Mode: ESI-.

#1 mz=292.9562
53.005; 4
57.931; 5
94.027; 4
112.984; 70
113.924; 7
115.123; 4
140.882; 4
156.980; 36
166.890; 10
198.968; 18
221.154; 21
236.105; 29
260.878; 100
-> Reads as inorganic or metal-containing ion. (p = 0.65) The spectrum may be mixed. Elutes at 28.3 min. Collision energy 21.5.

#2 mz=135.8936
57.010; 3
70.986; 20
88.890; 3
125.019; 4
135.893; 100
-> Reads as inorganic or metal-containing ion. (p = 0.65). Elutes at 28.0 min. Collision energy 21.5.

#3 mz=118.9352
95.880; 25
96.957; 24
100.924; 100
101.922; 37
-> Reads as inorganic or metal-containing ion. (p = 0.65) The spectrum may be mixed. Elutes at 27.3 min. Collision energy 21.5.

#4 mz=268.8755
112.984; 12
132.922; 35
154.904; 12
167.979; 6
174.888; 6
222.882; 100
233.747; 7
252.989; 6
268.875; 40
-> Reads as inorganic or metal-containing ion. (p = 0.80). Elutes at 27.7 min. Collision energy 21.5.

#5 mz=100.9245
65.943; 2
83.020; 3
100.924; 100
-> Reads as inorganic or metal-containing ion. This scan alone may not settle the call. (p = 0.78) The spectrum may be mixed. Elutes at 26.9 min. Collision energy 21.5.

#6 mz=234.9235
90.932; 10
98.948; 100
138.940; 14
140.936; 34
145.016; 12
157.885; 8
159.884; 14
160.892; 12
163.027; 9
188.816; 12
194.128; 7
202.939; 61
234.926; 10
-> Reads as inorganic or metal-containing ion. (p = 0.80). Elutes at 30.2 min. Collision energy 21.5.

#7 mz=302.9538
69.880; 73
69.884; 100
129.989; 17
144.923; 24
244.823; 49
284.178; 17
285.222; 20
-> Reads as inorganic or metal-containing ion. (p = 0.65). Elutes at 27.9 min. Collision energy 21.5.

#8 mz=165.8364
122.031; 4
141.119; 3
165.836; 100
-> Reads as inorganic or metal-containing ion. This scan alone may not settle the call. (p = 0.78). Elutes at 29.3 min. Collision energy 21.5.

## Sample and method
Source: Solanum lycopersicum
Acquired on: Thermo Q Exactive Plus Orbitrap
Preparation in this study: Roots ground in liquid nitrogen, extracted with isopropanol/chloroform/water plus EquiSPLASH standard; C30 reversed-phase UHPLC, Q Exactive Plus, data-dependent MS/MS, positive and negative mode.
Sample metadata: strain: Moneymaker; method: C30 reversed phase, negative mode; treatment: control (no waterlogging); extract: isopropanol/chloroform/methanol lipid extraction; material: roots
Project: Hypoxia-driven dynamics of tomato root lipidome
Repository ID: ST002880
